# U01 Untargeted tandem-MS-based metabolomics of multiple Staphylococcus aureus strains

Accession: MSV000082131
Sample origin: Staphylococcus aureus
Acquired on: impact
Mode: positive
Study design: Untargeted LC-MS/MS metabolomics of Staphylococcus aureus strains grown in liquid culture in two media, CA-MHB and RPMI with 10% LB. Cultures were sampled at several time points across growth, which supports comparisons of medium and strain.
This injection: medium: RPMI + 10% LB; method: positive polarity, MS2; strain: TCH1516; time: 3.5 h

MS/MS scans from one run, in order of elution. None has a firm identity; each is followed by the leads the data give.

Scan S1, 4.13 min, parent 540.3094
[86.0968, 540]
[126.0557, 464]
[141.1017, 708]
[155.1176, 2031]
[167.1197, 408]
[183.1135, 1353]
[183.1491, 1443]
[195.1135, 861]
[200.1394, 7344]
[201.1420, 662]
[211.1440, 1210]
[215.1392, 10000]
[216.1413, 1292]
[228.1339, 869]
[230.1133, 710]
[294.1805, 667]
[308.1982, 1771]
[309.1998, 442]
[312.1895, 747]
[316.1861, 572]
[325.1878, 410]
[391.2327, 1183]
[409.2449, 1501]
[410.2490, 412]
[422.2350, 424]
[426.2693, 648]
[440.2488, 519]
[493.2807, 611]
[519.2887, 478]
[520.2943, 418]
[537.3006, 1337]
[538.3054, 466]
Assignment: Fragments with one fitting formula: 86.0968 C5H12N+. Ranked ion formulas (unconfirmed): C27H46N3O6S+ 0.20. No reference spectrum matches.

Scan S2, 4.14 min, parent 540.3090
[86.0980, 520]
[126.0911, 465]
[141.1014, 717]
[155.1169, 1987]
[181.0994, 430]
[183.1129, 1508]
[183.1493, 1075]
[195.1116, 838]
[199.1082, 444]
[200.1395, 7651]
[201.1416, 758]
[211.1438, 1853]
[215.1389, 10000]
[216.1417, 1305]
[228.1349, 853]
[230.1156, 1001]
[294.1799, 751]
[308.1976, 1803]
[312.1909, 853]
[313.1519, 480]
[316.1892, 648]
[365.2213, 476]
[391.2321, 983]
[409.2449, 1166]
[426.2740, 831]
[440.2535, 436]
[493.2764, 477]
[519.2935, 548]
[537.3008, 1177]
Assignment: Ranked ion formulas (unconfirmed): C27H46N3O6S+ 0.32; C30H42N3O6+ 0.08. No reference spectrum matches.

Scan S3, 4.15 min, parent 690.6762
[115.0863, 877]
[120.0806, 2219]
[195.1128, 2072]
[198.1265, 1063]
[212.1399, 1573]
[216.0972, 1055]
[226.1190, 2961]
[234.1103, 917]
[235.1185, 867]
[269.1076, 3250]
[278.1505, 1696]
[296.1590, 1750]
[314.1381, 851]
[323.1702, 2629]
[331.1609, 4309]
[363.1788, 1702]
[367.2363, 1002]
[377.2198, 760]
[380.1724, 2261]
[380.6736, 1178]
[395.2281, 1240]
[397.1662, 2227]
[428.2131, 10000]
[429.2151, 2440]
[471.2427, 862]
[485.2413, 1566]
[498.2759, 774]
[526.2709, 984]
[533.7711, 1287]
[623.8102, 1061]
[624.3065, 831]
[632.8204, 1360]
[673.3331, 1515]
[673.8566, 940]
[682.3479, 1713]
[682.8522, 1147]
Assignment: Fragments with one fitting formula: 120.0806 C8H10N+, 115.0863 C5H11N2O+. Commonly read as 120.0806 (phenylalanine immonium), though other structures fit. No confident formula. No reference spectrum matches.

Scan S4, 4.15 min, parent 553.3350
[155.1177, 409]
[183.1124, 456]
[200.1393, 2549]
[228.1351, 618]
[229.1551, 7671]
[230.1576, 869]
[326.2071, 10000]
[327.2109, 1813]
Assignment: Tentatively CCC(C)C(NC(=O)C(N)CC(N)=O)C(=O)N1CCCC1C(=O)N1CCCC1C(=O)NC(CC(C)C)C(=O)O or a related isomer (C26H44N6O7, [M+H]+). (p = 0.52).
Assigned peaks: 155.1177 = C8H15N2O+; 183.1124 = C9H15N2O2+; 200.1393 = C9H18N3O2+; 229.1551 = C11H21N2O3+; 326.2071 = C16H28N3O4+
Possible structures for C26H44N6O7 [M+H]+ (probability): CCC(C)C(NC(=O)C(N)CC(N)=O)C(=O)N1CCCC1C(=O)N1CCCC1C(=O)NC(CC(C)C)C(=O)O, p=30%; CCC(C)C(NC(=O)C1CCCN1C(=O)C1CCCN1C(=O)C(NC(=O)C(N)CC(N)=O)C(C)CC)C(=O)O (in silico), p=10%; something else, p=60%

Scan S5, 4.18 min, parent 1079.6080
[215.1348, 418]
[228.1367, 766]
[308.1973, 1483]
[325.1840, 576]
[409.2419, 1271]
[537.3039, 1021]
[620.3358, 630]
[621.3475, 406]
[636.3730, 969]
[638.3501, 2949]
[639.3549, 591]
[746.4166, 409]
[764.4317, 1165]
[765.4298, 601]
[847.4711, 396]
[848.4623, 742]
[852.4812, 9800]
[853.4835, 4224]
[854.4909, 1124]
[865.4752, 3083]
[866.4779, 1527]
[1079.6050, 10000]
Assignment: Tentatively CCC(C)C(NC(=O)C(N)CC(N)=O)C(=O)N1CCCC1C(=O)N1CCCC1C(=O)NC(CC(C)C)C(=O)NC(C(=O)NC(CCC(N)=O)C(=O)NC(C(=O)N1CCCC1C(=O)NC(C(=O)O)C(C)C)C(C)O)C(C)O or a related isomer (C49H82N12O15, [M+H]+). (p = 0.51).
Assigned peaks: 228.1367 = C15H18NO+; 308.1973 = C16H26N3O3+; 1079.6050 = precursor
Possible structures for C49H82N12O15 [M+H]+ (probability): CCC(C)C(NC(=O)C(N)CC(N)=O)C(=O)N1CCCC1C(=O)N1CCCC1C(=O)NC(CC(C)C)C(=O)NC(C(=O)NC(CCC(N)=O)C(=O)NC(C(=O)N1CCCC1C(=O)NC(C(=O)O)C(C)C)C(C)O)C(C)O, p=34%; CC(C)CC(NC(=O)C1CCCN1C(=O)C1CCCN1C(=O)C(CC(C)C)NC(=O)C(N)CC(N)=O)C(=O)NC(C(=O)NC(CCC(N)=O)C(=O)NC(C(=O)N1CCCC1C(=O)NC(C(=O)O)C(C)C)C(C)O)C(C)O (in silico), p=3%; something else, p=63%

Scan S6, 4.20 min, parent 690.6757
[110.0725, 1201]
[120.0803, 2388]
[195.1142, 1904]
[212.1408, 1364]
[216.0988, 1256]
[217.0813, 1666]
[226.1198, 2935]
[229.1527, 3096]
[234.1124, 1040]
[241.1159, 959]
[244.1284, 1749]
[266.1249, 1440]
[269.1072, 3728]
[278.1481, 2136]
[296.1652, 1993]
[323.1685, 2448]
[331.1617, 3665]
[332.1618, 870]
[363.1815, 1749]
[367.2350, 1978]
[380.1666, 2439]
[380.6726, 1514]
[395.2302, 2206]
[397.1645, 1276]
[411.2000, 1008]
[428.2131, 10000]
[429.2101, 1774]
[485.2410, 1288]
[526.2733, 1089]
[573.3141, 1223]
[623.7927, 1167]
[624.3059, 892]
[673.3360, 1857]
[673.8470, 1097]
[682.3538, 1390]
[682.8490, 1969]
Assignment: Fragments with one fitting formula: 120.0803 C8H10N+. Commonly read as 120.0803 (phenylalanine immonium), though other structures fit. No confident formula. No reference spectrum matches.

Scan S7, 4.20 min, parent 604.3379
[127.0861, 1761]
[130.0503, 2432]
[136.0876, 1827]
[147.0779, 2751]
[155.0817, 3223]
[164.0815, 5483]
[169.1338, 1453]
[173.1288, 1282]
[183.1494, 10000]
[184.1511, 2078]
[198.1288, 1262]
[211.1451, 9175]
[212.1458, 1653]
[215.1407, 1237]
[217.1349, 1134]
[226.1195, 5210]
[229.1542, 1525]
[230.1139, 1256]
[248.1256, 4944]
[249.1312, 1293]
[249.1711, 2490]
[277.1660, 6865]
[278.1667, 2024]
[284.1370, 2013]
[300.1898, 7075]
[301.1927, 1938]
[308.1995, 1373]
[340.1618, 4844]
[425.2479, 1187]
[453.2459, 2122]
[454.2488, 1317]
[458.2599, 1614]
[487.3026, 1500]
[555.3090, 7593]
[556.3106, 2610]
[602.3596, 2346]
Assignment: No confident formula. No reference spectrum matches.

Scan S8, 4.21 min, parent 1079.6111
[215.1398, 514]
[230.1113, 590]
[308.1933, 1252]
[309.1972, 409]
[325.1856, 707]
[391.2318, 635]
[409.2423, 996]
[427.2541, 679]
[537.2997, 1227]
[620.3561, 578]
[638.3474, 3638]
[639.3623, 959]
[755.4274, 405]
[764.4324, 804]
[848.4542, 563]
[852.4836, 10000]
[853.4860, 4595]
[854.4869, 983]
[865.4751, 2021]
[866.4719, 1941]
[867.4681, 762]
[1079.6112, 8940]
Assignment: Ion C49H83N12O15+, likely [M+H]+ of C49H82N12O15; structure open. Likely class: Polypeptides. A better scan would help confirm this. (p = 0.90).
Assigned peaks: 215.1398 = C10H19N2O3+; 1079.6112 = precursor
Possible structures for C49H82N12O15 [M+H]+ (probability): CCC(C)C(NC(=O)C(N)CC(N)=O)C(=O)N1CCCC1C(=O)N1CCCC1C(=O)NC(CC(C)C)C(=O)NC(C(=O)NC(CCC(N)=O)C(=O)NC(C(=O)N1CCCC1C(=O)NC(C(=O)O)C(C)C)C(C)O)C(C)O, p=28%; something else, p=72%
